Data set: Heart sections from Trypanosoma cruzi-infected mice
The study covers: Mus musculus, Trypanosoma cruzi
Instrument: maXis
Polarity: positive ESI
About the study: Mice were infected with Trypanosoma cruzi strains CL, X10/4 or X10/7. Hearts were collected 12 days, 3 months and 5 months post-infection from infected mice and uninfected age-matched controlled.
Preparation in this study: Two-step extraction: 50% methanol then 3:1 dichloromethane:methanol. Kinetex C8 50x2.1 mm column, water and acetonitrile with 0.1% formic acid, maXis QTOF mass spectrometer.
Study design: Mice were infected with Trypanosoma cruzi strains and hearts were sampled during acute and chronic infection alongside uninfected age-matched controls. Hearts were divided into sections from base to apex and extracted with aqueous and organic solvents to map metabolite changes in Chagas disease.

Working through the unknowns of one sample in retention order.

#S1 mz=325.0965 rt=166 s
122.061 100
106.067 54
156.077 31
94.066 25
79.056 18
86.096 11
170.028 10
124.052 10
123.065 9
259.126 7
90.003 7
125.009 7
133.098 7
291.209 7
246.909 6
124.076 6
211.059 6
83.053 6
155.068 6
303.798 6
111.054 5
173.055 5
Ion C13H17N4O4S+, likely [M+H]+ of C13H16N4O4S; structure open.
Peak assignments: 170.028 C7H8NO2S+; 133.098 C5H13N2O2+; 124.052 C5H6N3O+; 122.061 C7H8NO+; 106.067 C7H8N+; 94.066 C6H8N+; 90.003 C2H4NOS+; 86.096 C5H12N+; 79.056 C6H7+

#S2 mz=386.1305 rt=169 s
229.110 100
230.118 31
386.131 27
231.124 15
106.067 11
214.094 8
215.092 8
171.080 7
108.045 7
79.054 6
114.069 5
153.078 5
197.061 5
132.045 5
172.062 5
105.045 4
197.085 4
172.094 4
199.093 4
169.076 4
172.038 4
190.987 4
Best ion formula, uncertain: C18H20N5O3S+.
Structure candidates for C18H19N5O3S [M+H]+, most likely first: COc1ccc(C)c(Nc2nccnc2NS(=O)(=O)c2cccc(N)c2)c1: 0.13; something else: 0.87
Peak assignments: 386.131 C18H20N5O3S+ precursor; 229.110 C12H13N4O+; 215.092 C14H15S+; 197.085 C11H9N4+; 197.061 C13H9O2+; 172.062 C8H6N5+; 171.080 C7H11N2O3+; 153.078 C6H9N4O+; 132.045 C8H6NO+; 108.045 C6H6NO+; 106.067 C7H8N+; 105.045 C6H5N2+; 79.054 C6H7+

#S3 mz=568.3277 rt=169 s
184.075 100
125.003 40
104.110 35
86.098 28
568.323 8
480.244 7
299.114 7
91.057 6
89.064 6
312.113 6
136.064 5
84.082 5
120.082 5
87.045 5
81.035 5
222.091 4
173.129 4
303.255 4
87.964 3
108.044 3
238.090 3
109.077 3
Tentatively the lipid PC 18:1;O2 (C26H50NO10P, [M+H]+).
Peak assignments: 480.244 C21H39NO9P+; 312.113 C14H18NO7+; 299.114 C14H19O7+; 222.091 C8H17NO4P+; 184.075 C5H15NO4P+; 125.003 C2H6O4P+; 120.082 C8H10N+; 87.045 C4H7O2+; 86.098 C5H12N+; 84.082 C5H10N+; 81.035 C5H5O+

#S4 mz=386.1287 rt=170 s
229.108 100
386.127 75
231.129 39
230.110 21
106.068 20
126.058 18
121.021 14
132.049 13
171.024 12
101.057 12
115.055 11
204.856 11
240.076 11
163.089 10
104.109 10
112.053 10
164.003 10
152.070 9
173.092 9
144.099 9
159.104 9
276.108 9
Low-mass fragments fit 104.109 C5H14NO+. No confident formula. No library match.

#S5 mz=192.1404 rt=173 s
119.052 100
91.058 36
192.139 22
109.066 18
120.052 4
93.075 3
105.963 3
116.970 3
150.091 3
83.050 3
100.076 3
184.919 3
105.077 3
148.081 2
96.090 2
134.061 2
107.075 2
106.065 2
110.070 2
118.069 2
The ion is C12H18NO+. This scan alone may not settle the call. Some main peaks are unassigned, so the spectrum may be mixed.

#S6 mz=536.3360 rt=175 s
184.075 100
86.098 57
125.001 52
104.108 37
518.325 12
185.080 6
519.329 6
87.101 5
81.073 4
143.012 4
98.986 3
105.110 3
Ion C26H51NO8P+, likely [M+H]+ of C26H50NO8P; structure open.
Peak assignments: 518.325 C26H49NO7P+; 184.075 C5H15NO4P+; 125.001 C2H6O4P+; 104.108 C5H14NO+; 86.098 C5H12N+

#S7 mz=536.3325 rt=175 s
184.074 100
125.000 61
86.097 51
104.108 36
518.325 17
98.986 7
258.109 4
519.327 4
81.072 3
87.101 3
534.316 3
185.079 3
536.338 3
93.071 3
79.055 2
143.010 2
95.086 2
Ion C26H51NO8P+, likely [M+H]+ of C26H50NO8P; structure open.
Peak assignments: 536.338 C26H51NO8P+ precursor; 518.325 C26H49NO7P+; 184.074 C5H15NO4P+; 125.000 C2H6O4P+; 104.108 C5H14NO+; 98.986 H4O4P+; 86.097 C5H12N+

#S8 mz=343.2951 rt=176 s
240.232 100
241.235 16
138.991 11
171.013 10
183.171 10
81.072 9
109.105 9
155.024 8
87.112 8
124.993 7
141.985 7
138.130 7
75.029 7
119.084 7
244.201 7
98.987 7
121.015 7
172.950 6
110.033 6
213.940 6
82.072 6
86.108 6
Best ion formula, uncertain: C19H39N2O3+.

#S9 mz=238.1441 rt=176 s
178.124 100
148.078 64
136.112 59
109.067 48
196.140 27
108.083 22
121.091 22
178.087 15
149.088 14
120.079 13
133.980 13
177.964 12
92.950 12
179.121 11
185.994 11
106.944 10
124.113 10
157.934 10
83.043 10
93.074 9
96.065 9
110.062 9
Best ion formula, uncertain: C13H20NO3+.
Peak assignments: 178.124 C11H16NO+; 178.087 C10H12NO2+; 148.078 C9H10NO+; 136.112 C9H14N+; 124.113 C8H14N+; 110.062 C6H8NO+; 109.067 C7H9O+; 108.083 C7H10N+

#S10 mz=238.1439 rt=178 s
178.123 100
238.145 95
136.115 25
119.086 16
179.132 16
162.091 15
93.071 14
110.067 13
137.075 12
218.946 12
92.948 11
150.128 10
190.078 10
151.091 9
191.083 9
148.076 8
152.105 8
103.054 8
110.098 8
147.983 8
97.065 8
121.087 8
Best ion formula, uncertain: C13H20NO3+.
Peak assignments: 238.145 C13H20NO3+ precursor; 178.123 C11H16NO+; 150.128 C10H16N+; 148.076 C9H10NO+; 136.115 C9H14N+; 121.087 C5H13O3+; 119.086 C9H11+; 110.098 C7H12N+; 103.054 C8H7+; 97.065 C6H9O+; 93.071 C7H9+

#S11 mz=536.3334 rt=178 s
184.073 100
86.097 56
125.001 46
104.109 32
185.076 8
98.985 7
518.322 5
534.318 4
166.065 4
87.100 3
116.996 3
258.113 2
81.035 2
Ion C26H51NO8P+, likely [M+H]+ of C26H50NO8P; structure open.
Peak assignments: 184.073 C5H15NO4P+; 125.001 C2H6O4P+; 104.109 C5H14NO+; 98.985 H4O4P+; 86.097 C5H12N+

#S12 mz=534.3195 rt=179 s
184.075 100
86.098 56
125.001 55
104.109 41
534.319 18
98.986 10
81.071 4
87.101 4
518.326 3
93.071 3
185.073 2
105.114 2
Probably PC 18:2, C26H48NO8P, as [M+H]+.
Peak assignments: 534.319 C26H49NO8P+ precursor; 184.075 C5H15NO4P+; 125.001 C2H6O4P+; 104.109 C5H14NO+; 98.986 H4O4P+; 86.098 C5H12N+

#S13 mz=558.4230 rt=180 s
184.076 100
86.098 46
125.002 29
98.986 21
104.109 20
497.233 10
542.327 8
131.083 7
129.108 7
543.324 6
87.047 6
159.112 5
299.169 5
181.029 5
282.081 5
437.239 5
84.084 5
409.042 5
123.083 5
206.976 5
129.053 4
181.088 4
Low-mass fragments fit 104.109 C5H14NO+, 86.098 C5H12N+. Commonly read as 104.109 (choline), though other structures fit. No confident formula. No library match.

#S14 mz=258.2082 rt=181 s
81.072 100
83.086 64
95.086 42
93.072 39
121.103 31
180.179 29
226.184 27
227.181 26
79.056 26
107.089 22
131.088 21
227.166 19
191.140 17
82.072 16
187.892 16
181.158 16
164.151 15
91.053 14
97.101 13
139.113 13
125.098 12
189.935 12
Best ion formula, uncertain: C14H28NO3+.
Peak assignments: 227.166 C13H23O3+; 226.184 C13H24NO2+; 139.113 C9H15O+; 131.088 C10H11+; 125.098 C8H13O+; 121.103 C9H13+; 95.086 C7H11+; 93.072 C7H9+; 83.086 C6H11+; 81.072 C6H9+; 79.056 C6H7+

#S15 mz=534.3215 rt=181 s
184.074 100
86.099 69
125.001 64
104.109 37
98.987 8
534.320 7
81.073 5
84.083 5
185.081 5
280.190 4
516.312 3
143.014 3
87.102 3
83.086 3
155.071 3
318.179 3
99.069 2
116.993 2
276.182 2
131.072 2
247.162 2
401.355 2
Tentatively the lipid PC 18:2 (C26H48NO8P, [M+H]+).
Peak assignments: 534.320 C26H49NO8P+ precursor; 185.081 C9H13O4+; 184.074 C5H15NO4P+; 125.001 C2H6O4P+; 104.109 C5H14NO+; 98.987 H4O4P+; 86.099 C5H12N+; 84.083 C5H10N+

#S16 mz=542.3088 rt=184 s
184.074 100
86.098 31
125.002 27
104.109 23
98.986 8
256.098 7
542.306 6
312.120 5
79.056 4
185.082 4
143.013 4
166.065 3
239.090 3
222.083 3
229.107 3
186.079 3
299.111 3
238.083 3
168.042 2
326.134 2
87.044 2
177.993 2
Tentatively the lipid PC 16:0;O2 (C24H48NO10P, [M+H]+).
Peak assignments: 184.074 C5H15NO4P+; 125.002 C2H6O4P+; 104.109 C5H14NO+; 98.986 H4O4P+; 86.098 C5H12N+

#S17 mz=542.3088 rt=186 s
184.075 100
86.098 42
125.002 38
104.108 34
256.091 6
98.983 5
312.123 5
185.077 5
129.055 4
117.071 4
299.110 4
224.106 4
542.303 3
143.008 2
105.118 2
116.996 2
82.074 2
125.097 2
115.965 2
Tentatively the lipid PC 16:0;O2 (C24H48NO10P, [M+H]+).
Peak assignments: 312.123 C11H23NO7P+; 184.075 C5H15NO4P+; 129.055 C6H9O3+; 125.002 C2H6O4P+; 104.108 C5H14NO+; 86.098 C5H12N+

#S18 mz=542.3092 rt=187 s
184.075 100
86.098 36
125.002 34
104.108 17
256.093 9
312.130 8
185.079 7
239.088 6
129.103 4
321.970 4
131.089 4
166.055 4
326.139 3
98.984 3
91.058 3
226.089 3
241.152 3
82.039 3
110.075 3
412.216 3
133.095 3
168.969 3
Tentatively the lipid PC 16:0;O2 (C24H48NO10P, [M+H]+).
Peak assignments: 184.075 C5H15NO4P+; 125.002 C2H6O4P+; 104.108 C5H14NO+; 86.098 C5H12N+

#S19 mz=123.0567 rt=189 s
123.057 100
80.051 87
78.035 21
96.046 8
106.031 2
Tentatively Nicotinamide, NC(=O)c1cccnc1 (C6H6N2O, [M+H]+). This scan alone may not settle the call.
Structure candidates for C6H6N2O [M+H]+, most likely first: Nicotinamide, NC(=O)c1cccnc1: 0.61; something else: 0.39
Peak assignments: 123.057 C6H7N2O+ precursor; 96.046 C5H6NO+; 80.051 C5H6N+; 78.035 C5H4N+

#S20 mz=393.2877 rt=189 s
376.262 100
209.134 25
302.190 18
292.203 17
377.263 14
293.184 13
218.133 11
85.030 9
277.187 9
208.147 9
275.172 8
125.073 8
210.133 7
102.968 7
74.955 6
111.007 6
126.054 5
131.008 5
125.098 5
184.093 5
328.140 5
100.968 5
Tentatively CC(C)(C)C(=O)Nc1cc(NC(=O)C(C)(C)C)cc(NC(=O)C(C)(C)C)c1 (C21H33N3O3, [M+NH4]+). Likely class: Benzene and substituted derivatives. This scan alone may not settle the call.
Structure candidates for C21H33N3O3 [M+NH4]+, most likely first: CC(C)(C)C(=O)Nc1cc(NC(=O)C(C)(C)C)cc(NC(=O)C(C)(C)C)c1: 0.61; N-[3,5-bis(2-methylbutanoylamino)phenyl]-2-methylbutanamide, CCC(C)C(=O)Nc1cc(NC(=O)C(C)CC)cc(NC(=O)C(C)CC)c1: 0.04; something else: 0.35
Peak assignments: 376.262 C21H34N3O3+; 292.203 C16H26N3O2+; 209.134 C16H17+; 208.147 C11H18N3O+; 125.098 C8H13O+; 125.073 C6H9N2O+; 85.030 C4H5O2+

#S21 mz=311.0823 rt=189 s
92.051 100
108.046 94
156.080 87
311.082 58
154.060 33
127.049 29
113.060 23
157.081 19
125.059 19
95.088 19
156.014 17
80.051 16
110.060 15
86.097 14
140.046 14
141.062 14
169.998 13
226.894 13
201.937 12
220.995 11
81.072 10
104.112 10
[M+H]+ of C12H14N4O4S, probably Sulfadimethoxine, COc1cc(NS(=O)(=O)c2ccc(N)cc2)nc(OC)n1. Likely class: Benzene and substituted derivatives.
Structure candidates for C12H14N4O4S [M+H]+, most likely first: Sulfadimethoxine, COc1cc(NS(=O)(=O)c2ccc(N)cc2)nc(OC)n1: 0.78; Sulfadoxine, COc1ncnc(NS(=O)(=O)c2ccc(N)cc2)c1OC: 0.08; sulphamoprine, COc1cc(OC)nc(NS(=O)(=O)c2ccc(N)cc2)n1: 0.08; something else: 0.06
Peak assignments: 311.082 C12H15N4O4S+ precursor; 156.014 C6H6NO2S+ (piece *S(=O)(=O)c1ccc(N)cc1); 140.046 C5H6N3O2+; 113.060 C6H9O2+; 110.060 C6H8NO+; 108.046 C6H6NO+; 95.088 C7H11+; 92.051 C6H6N+ (piece *c1ccc(N)cc1); 81.072 C6H9+; 80.051 C5H6N+

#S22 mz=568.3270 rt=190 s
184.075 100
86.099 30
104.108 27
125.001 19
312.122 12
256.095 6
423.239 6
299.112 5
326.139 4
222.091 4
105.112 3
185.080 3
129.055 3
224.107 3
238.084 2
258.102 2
Tentatively the lipid PC 18:1;O2 (C26H50NO10P, [M+H]+). This scan alone may not settle the call.
Peak assignments: 423.239 C23H35O7+; 326.139 C12H25NO7P+; 312.122 C11H23NO7P+; 256.095 C8H19NO6P+; 222.091 C8H17NO4P+; 184.075 C5H15NO4P+; 125.001 C2H6O4P+; 104.108 C5H14NO+; 86.099 C5H12N+
